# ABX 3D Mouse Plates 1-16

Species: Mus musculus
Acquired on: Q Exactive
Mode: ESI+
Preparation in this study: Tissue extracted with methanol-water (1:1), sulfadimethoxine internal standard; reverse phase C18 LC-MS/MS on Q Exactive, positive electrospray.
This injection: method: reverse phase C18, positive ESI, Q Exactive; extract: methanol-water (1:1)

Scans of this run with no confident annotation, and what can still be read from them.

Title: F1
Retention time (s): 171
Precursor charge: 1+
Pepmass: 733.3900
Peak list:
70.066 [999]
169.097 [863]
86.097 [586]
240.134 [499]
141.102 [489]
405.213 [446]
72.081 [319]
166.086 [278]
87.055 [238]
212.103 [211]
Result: Ion C34H53N8O10+, likely [M+H]+ of C34H52N8O10; structure open. Class: Polypeptides. (p = 0.90).
Assigned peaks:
- 70.066 = C4H8N+
- 72.081 = C4H10N+
- 86.097 = C5H12N+
- 87.055 = C3H7N2O+
- 141.102 = C7H13N2O+
- 166.086 = C9H12NO2+
- 169.097 = C8H13N2O2+
- 212.103 = C9H14N3O3+
- 240.134 = C11H18N3O3+

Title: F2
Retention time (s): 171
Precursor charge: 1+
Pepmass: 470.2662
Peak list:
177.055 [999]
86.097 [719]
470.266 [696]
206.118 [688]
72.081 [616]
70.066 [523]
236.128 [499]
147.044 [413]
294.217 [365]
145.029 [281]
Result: Ion C26H36N3O5+, likely [M+H]+ of C26H35N3O5; structure open. (p = 0.84).
Chance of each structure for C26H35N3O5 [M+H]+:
- COc1cc(C=CC(=O)N(CCCCNCCCN)C(=O)CCc2ccc(O)cc2)ccc1O (in silico) (0.05)
- COc1cc(C=CC(=O)NCCCCNCCCNC(=O)CCc2ccc(O)cc2)ccc1O (in silico) (0.03)
- COc1cc(C=CC(=O)N(CCCCN)CCCNC(=O)CCc2ccc(O)cc2)ccc1O (in silico) (0.03)
- not listed (0.89)
Assigned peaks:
- 70.066 = C4H8N+
- 72.081 = C4H10N+
- 86.097 = C5H12N+
- 145.029 = C9H5O2+
- 147.044 = C9H7O2+
- 177.055 = C10H9O3+
- 206.118 = C12H16NO2+
- 236.128 = C13H18NO3+
- 294.217 = C16H28N3O2+
- 470.266 = precursor

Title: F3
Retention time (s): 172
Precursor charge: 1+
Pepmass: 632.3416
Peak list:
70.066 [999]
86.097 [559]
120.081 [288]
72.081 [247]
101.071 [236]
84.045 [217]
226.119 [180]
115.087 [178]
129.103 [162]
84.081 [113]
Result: Best ion formula, uncertain: C30H46N7O8+. (p = 0.61).
Assigned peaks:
- 70.066 = C4H8N+
- 72.081 = C4H10N+
- 84.045 = C4H6NO+
- 84.081 = C5H10N+
- 86.097 = C5H12N+
- 101.071 = C4H9N2O+
- 115.087 = C5H11N2O+
- 120.081 = C8H10N+
- 129.103 = C6H13N2O+
- 226.119 = C10H16N3O3+

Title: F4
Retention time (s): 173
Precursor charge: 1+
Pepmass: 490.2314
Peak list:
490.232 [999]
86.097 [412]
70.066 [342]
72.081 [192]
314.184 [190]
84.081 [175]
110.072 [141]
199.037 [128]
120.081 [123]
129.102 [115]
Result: [M+Na]+ of C26H33N3O5; a weak lead is COc1cc(C=CC(=O)N(CCCCN)CCCNC(=O)C=Cc2ccc(O)cc2)ccc1O or something close to it. This ion alone may not settle the call. (p = 0.52).
Assigned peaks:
- 70.066 = C4H8N+
- 72.081 = C4H10N+
- 84.081 = C5H10N+
- 86.097 = C5H12N+
- 110.072 = C5H8N3+
- 120.081 = C8H10N+
- 129.102 = C6H13N2O+
- 199.037 = C10H8NaO3+
- 314.184 = C16H25N3NaO2+
- 490.232 = precursor

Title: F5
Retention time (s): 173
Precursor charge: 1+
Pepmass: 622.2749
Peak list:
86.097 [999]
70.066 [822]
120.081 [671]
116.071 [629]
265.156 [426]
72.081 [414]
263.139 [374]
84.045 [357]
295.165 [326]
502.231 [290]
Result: Best ion formula, uncertain: C31H41N3NaO9+. This ion alone may not settle the call. (p = 0.60).
Assigned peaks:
- 70.066 = C4H8N+
- 72.081 = C4H10N+
- 84.045 = C4H6NO+
- 86.097 = C5H12N+
- 116.071 = C5H10NO2+
- 120.081 = C8H10N+
- 263.139 = C14H19N2O3+
- 265.156 = C17H22NaO+
- 295.165 = C15H23N2O4+
- 502.231 = C27H33N3NaO5+

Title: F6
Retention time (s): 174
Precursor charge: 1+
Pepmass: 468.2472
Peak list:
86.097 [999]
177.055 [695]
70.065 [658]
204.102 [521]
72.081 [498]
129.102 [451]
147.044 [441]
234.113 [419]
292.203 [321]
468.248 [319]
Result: [M+H]+ of C26H33N3O5; a weak lead is COc1cc(C=CC(=O)N(CCCCN)CCCNC(=O)C=Cc2ccc(O)cc2)ccc1O or something close to it. Class: Cinnamic acids and derivatives. (p = 0.52).
Chance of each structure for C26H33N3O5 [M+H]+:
- COc1cc(C=CC(=O)N(CCCCN)CCCNC(=O)C=Cc2ccc(O)cc2)ccc1O (0.08)
- COc1cc(C=CC(=O)NCCCCNCCCNC(=O)C=Cc2ccc(O)cc2)ccc1O (0.07)
- COc1cc(C=CC(=O)NCCCN(CCCCN)C(=O)C=Cc2ccc(O)cc2)ccc1O (0.06)
- COc1cc(C=CC(=O)NCCCNCCCCNC(=O)C=Cc2ccc(O)cc2)ccc1O (0.06)
- not listed (0.73)
Assigned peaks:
- 70.065 = C4H8N+
- 72.081 = C4H10N+
- 86.097 = C5H12N+
- 129.102 = C6H13N2O+
- 147.044 = C9H7O2+
- 177.055 = C10H9O3+
- 204.102 = C12H14NO2+
- 234.113 = C13H16NO3+
- 292.203 = C16H26N3O2+
- 468.248 = precursor

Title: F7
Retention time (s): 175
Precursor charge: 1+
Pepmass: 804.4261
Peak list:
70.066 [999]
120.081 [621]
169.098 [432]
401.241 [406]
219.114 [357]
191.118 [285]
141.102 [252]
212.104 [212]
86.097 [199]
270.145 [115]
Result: Ion C37H58N9O11+, likely [M+H]+ of C37H57N9O11; structure open. A better scan would help confirm this. (p = 0.75).
Assigned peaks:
- 70.066 = C4H8N+
- 86.097 = C5H12N+
- 120.081 = C8H10N+
- 141.102 = C7H13N2O+
- 169.098 = C8H13N2O2+
- 191.118 = C11H15N2O+
- 212.104 = C9H14N3O3+
- 219.114 = C12H15N2O2+
- 270.145 = C12H20N3O4+

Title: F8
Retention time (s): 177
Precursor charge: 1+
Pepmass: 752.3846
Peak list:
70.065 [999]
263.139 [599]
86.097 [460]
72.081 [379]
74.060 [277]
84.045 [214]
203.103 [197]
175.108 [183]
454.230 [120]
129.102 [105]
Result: By mass alone: 129.102 C6H13N2O+, 86.097 C5H12N+, 84.045 C4H6NO+, 74.060 C3H8NO+, 72.081 C4H10N+, 70.065 C4H8N+. Often a marker: 86.097 (leucine or isoleucine immonium), 84.045 (glutamate or glutamine fragment), 70.065 (proline immonium); isomers are possible. No formula scored well. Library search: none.

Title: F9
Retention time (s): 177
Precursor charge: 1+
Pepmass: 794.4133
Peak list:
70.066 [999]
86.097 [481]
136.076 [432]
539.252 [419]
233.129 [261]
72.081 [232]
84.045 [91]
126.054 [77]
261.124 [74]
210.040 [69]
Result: By mass alone: 136.076 C8H10NO+, 86.097 C5H12N+, 84.045 C4H6NO+, 72.081 C4H10N+, 70.066 C4H8N+. Often a marker: 136.076 (tyrosine immonium), 86.097 (leucine or isoleucine immonium), 70.066 (proline immonium); isomers are possible. No formula scored well. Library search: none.

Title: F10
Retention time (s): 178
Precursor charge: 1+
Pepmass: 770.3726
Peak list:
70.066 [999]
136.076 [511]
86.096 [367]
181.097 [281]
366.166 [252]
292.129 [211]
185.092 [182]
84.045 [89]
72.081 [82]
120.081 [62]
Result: Best ion formula, uncertain: C37H52N7O11+. A better scan would help confirm this. (p = 0.80).
Assigned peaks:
- 70.066 = C4H8N+
- 72.081 = C4H10N+
- 84.045 = C4H6NO+
- 86.096 = C5H12N+
- 120.081 = C8H10N+
- 136.076 = C8H10NO+
- 181.097 = C9H13N2O2+
- 185.092 = C8H13N2O3+
- 292.129 = C14H18N3O4+
- 366.166 = C17H24N3O6+

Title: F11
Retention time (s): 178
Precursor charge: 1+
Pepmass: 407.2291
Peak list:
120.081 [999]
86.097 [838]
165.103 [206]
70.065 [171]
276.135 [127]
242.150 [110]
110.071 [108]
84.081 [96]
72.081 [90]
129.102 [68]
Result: Ion C20H31N4O5+, likely [M+H]+ of C20H30N4O5; structure open. Class: Polypeptides. (p = 0.98).
Chance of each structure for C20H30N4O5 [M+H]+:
- Gln-Phe-Ile, CCC(C)C(NC(=O)C(Cc1ccccc1)NC(=O)C(N)CCC(N)=O)C(=O)O (0.15)
- not listed (0.85)
Assigned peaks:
- 70.065 = C4H8N+
- 72.081 = C4H10N+
- 84.081 = C5H10N+
- 86.097 = C5H12N+
- 110.071 = C5H8N3+
- 120.081 = C8H10N+
- 129.102 = C6H13N2O+
- 165.103 = C9H13N2O+
- 242.150 = C11H20N3O3+
- 276.135 = C14H18N3O3+

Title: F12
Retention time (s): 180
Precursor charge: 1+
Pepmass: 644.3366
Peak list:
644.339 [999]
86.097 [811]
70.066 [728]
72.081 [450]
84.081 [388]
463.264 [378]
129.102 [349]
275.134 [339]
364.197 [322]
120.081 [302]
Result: Best ion formula, uncertain: C26H46N9O10+. A better scan would help confirm this. (p = 0.71).
Assigned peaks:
- 70.066 = C4H8N+
- 72.081 = C4H10N+
- 84.081 = C5H10N+
- 86.097 = C5H12N+
- 120.081 = C8H10N+
- 129.102 = C6H13N2O+
- 275.134 = C10H19N4O5+
- 364.197 = C16H30NO8+
- 463.264 = C17H35N8O7+
- 644.339 = precursor

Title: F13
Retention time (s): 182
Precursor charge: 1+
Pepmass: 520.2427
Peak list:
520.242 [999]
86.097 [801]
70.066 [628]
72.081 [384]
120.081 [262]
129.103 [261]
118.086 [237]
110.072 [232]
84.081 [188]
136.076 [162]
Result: Best ion formula, uncertain: C27H35N3NaO6+. (p = 0.73).
Chance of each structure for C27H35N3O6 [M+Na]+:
- COc1cc(C=CC(=O)NCCCN(CCCCN)C(=O)C=Cc2ccc(O)c(OC)c2)ccc1O (0.07)
- COc1cc(C=CC(=O)NCCCCN(CCCN)C(=O)C=Cc2ccc(O)c(OC)c2)ccc1O (0.04)
- Di-feruloyl-spermidine, COc1cc(C=CC(=O)NCCCCNCCCNC(=O)C=Cc2ccc(O)c(OC)c2)ccc1O (0.04)
- not listed (0.85)
Assigned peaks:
- 70.066 = C4H8N+
- 72.081 = C4H10N+
- 84.081 = C5H10N+
- 86.097 = C5H12N+
- 110.072 = C5H8N3+
- 118.086 = C5H12NO2+
- 120.081 = C8H10N+
- 129.103 = C6H13N2O+
- 136.076 = C8H10NO+
- 520.242 = precursor

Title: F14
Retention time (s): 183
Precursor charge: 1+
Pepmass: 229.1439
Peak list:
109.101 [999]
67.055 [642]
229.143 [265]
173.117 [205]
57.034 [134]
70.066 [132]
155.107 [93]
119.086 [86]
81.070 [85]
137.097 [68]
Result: By mass alone: 173.117 C9H17O3+, 155.107 C9H15O2+, 137.097 C9H13O+, 109.101 C8H13+, 81.070 C6H9+, 70.066 C4H8N+, 67.055 C5H7+, 57.034 C3H5O+. No formula scored well. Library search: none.

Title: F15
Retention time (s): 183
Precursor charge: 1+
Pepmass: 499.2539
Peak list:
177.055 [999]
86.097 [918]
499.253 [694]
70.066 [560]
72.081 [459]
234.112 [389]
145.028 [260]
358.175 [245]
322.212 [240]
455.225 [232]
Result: Ion C24H36N4NaO6+, likely [M+Na]+ of C24H36N4O6; structure open. A better scan would help confirm this. (p = 0.88).
Chance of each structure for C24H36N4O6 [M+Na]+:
- CCC(C)C(N)C(=O)NC(C(=O)NC(Cc1ccccc1)C(=O)N1CCCC1C(=O)O)C(C)O (in silico) (0.08)
- CCC(C)C(NC(=O)C(N)C(C)O)C(=O)NC(Cc1ccccc1)C(=O)N1CCCC1C(=O)O (in silico) (0.03)
- not listed (0.89)
Assigned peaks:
- 70.066 = C4H8N+
- 72.081 = C4H10N+
- 86.097 = C5H12N+
- 145.028 = C9H5O2+
- 177.055 = C10H9O3+
- 234.112 = C13H16NO3+
- 322.212 = C17H28N3O3+
- 358.175 = C17H25N3NaO4+
- 455.225 = C22H32N4NaO5+ (loss of C2H4O)
- 499.253 = precursor

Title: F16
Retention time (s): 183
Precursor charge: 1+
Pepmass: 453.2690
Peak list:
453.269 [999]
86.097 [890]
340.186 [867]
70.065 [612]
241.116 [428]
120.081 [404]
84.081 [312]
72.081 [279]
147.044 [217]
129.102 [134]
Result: Ion C20H38N4NaO6+, likely [M+Na]+ of C20H38N4O6; structure open. This ion alone may not settle the call. (p = 0.86).
Assigned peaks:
- 70.065 = C4H8N+
- 72.081 = C4H10N+
- 84.081 = C5H10N+
- 86.097 = C5H12N+
- 120.081 = C8H10N+
- 129.102 = C6H13N2O+
- 147.044 = C9H7O2+
- 241.116 = C9H18N2NaO4+
- 340.186 = C14H27N3NaO5+
- 453.269 = precursor

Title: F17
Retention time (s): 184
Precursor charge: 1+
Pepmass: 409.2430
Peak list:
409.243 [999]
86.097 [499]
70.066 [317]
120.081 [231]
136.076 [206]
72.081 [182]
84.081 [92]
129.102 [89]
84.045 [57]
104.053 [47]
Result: Best ion formula, uncertain: C18H34N4NaO5+. This ion alone may not settle the call. (p = 0.61).
Assigned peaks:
- 70.066 = C4H8N+
- 72.081 = C4H10N+
- 84.045 = C4H6NO+
- 84.081 = C5H10N+
- 86.097 = C5H12N+
- 120.081 = C8H10N+
- 129.102 = C6H13N2O+
- 136.076 = C8H10NO+
- 409.243 = precursor

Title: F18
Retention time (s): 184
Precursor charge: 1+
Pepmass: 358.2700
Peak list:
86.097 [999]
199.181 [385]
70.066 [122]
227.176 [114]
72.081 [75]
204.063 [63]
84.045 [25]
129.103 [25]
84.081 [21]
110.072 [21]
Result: Ion C18H36N3O4+, likely [M+H]+ of C18H35N3O4; structure open. (p = 0.98).
Chance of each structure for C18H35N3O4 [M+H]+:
- Leu-leu-leu, CC(C)CC(N)C(=O)NC(CC(C)C)C(=O)NC(CC(C)C)C(=O)O (0.15)
- Ile-Ile-Ile, CCC(C)C(N)C(=O)NC(C(=O)NC(C(=O)O)C(C)CC)C(C)CC (0.04)
- not listed (0.81)
Assigned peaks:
- 70.066 = C4H8N+
- 72.081 = C4H10N+
- 86.097 = C5H12N+
- 199.181 = C11H23N2O+
- 227.176 = C12H23N2O2+

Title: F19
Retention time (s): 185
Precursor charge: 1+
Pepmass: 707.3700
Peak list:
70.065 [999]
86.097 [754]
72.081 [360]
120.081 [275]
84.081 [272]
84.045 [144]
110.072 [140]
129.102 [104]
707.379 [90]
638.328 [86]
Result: By mass alone: 129.102 C6H13N2O+, 120.081 C8H10N+, 110.072 C5H8N3+, 86.097 C5H12N+, 84.081 C5H10N+, 84.045 C4H6NO+, 72.081 C4H10N+, 70.065 C4H8N+. Often a marker: 120.081 (phenylalanine immonium), 86.097 (leucine or isoleucine immonium), 84.081 (lysine or pipecolate immonium); isomers are possible. Formula candidates: C31H55N4O14+ (86% of fragment height). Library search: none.

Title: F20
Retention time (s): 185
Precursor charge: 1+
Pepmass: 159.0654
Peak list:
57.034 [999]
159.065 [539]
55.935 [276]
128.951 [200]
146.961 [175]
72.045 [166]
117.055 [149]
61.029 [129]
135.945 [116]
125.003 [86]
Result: Best ion formula, uncertain: C7H11O4+. Possibly formed in the source. (p = 0.74).
Assigned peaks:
- 57.034 = C3H5O+
- 61.029 = C2H5O2+ (loss of C5H6O2)
- 117.055 = C5H9O3+ (loss of C2H2O)
- 159.065 = precursor

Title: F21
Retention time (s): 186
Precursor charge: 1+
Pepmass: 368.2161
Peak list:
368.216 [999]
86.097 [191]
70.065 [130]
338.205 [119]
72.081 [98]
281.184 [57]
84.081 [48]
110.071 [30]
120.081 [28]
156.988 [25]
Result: By mass alone: 120.081 C8H10N+, 110.071 C5H8N3+, 86.097 C5H12N+, 84.081 C5H10N+, 72.081 C4H10N+, 70.065 C4H8N+. Often a marker: 110.071 (histidine immonium), 86.097 (leucine or isoleucine immonium), 84.081 (lysine or pipecolate immonium); isomers are possible. No formula scored well. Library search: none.

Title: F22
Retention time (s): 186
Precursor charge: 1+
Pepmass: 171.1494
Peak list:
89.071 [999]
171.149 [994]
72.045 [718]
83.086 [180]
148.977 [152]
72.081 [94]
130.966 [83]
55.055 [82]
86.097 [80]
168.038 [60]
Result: Ion C9H19N2O+, likely [M+H]+ of C9H18N2O; structure open. (p = 0.88).
Chance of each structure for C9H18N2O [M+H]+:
- 3-Cyclohexyl-1,1-dimethylurea, CN(C)C(=O)NC1CCCCC1 (0.27)
- not listed (0.73)
Assigned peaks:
- 55.055 = C4H7+
- 72.045 = C3H6NO+ (loss of C6H13N)
- 72.081 = C4H10N+ (loss of C5H9NO)
- 83.086 = C6H11+ (loss of C3H8N2O)
- 86.097 = C5H12N+ (loss of C4H7NO)
- 89.071 = C3H9N2O+ (loss of C6H10)
- 171.149 = precursor

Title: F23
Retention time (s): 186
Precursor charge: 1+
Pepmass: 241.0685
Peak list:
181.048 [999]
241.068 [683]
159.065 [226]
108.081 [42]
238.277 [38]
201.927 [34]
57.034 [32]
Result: [M+Na]+ of C9H14O6, probably triacetin, CC(=O)OCC(COC(C)=O)OC(C)=O. Class: Glycerolipids. (p = 0.78).
Chance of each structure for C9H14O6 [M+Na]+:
- triacetin, CC(=O)OCC(COC(C)=O)OC(C)=O (0.78)
- not listed (0.22)
Assigned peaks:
- 159.065 = C7H11O4+ (loss of C2H3NaO2)
- 181.048 = C7H10NaO4+ (loss of C2H4O2)
- 241.068 = precursor

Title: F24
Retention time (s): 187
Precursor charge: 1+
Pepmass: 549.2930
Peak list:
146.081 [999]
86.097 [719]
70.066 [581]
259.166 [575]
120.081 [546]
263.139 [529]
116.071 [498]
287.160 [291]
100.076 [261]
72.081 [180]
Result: Best ion formula, uncertain: C27H41N4O8+. (p = 0.72).
Assigned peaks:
- 70.066 = C4H8N+
- 72.081 = C4H10N+
- 86.097 = C5H12N+
- 100.076 = C5H10NO+
- 116.071 = C5H10NO2+
- 120.081 = C8H10N+
- 146.081 = C6H12NO3+
- 259.166 = C12H23N2O4+
- 263.139 = C14H19N2O3+
- 287.160 = C13H23N2O5+

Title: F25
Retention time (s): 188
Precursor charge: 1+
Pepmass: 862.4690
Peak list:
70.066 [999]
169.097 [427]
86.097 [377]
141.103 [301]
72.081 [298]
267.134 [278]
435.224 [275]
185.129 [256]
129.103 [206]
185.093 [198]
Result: Best ion formula, uncertain: C40H64N9O12+. (p = 0.69).
Assigned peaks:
- 70.066 = C4H8N+
- 72.081 = C4H10N+
- 86.097 = C5H12N+
- 129.103 = C6H13N2O+
- 141.103 = C7H13N2O+
- 169.097 = C8H13N2O2+
- 185.093 = C8H13N2O3+
- 185.129 = C9H17N2O2+
- 267.134 = C13H19N2O4+

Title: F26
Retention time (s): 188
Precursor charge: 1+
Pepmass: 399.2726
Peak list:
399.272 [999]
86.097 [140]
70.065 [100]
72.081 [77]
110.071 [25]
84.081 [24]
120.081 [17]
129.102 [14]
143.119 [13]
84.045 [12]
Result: By mass alone: 129.102 C6H13N2O+, 120.081 C8H10N+, 110.071 C5H8N3+, 86.097 C5H12N+, 84.081 C5H10N+, 84.045 C4H6NO+, 72.081 C4H10N+, 70.065 C4H8N+. Often a marker: 110.071 (histidine immonium), 86.097 (leucine or isoleucine immonium), 84.081 (lysine or pipecolate immonium); isomers are possible. No formula scored well. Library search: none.

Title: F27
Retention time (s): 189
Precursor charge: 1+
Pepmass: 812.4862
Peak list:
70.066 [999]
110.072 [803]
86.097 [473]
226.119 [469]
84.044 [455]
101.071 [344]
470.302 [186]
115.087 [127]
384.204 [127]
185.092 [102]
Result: By mass alone: 115.087 C5H11N2O+, 110.072 C5H8N3+, 101.071 C4H9N2O+, 86.097 C5H12N+, 84.044 C4H6NO+, 70.066 C4H8N+. Often a marker: 110.072 (histidine immonium), 86.097 (leucine or isoleucine immonium), 84.044 (glutamate or glutamine fragment); isomers are possible. No formula scored well. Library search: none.

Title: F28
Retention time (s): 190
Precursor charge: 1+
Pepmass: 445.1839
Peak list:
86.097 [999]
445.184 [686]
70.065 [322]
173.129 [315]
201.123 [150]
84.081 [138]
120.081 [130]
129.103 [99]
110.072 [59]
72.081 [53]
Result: By mass alone: 173.129 C8H17N2O2+, 129.103 C6H13N2O+, 120.081 C8H10N+, 110.072 C5H8N3+, 86.097 C5H12N+, 84.081 C5H10N+, 72.081 C4H10N+, 70.065 C4H8N+. Often a marker: 86.097 (leucine or isoleucine immonium), 70.065 (proline immonium); isomers are possible. No formula scored well. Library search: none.

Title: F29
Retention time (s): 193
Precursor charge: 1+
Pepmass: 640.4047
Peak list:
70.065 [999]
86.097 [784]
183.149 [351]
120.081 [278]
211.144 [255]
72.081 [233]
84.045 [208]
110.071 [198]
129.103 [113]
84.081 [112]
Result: Best ion formula, uncertain: C30H54N7O8+. (p = 0.62).
Assigned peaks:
- 70.065 = C4H8N+
- 72.081 = C4H10N+
- 84.045 = C4H6NO+
- 84.081 = C5H10N+
- 86.097 = C5H12N+
- 110.071 = C5H8N3+
- 120.081 = C8H10N+
- 129.103 = C6H13N2O+
- 183.149 = C10H19N2O+
- 211.144 = C11H19N2O2+

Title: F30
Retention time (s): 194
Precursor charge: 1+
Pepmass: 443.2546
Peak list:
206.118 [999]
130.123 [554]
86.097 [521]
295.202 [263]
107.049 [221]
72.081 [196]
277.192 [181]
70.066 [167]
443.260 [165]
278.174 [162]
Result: Ion C25H35N2O5+, likely [M+H]+ of C25H34N2O5; structure open. A better scan would help confirm this. (p = 0.73).
Chance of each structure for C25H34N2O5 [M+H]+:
- O=C(CCc1ccc(O)cc1)NCCCN(CCCCO)C(=O)CCc1ccc(O)cc1 (in silico) (0.13)
- not listed (0.87)
Assigned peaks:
- 70.066 = C4H8N+
- 72.081 = C4H10N+
- 86.097 = C5H12N+
- 107.049 = C7H7O+
- 130.123 = C7H16NO+
- 206.118 = C12H16NO2+
- 277.192 = C16H25N2O2+
- 295.202 = C16H27N2O3+
- 443.260 = precursor
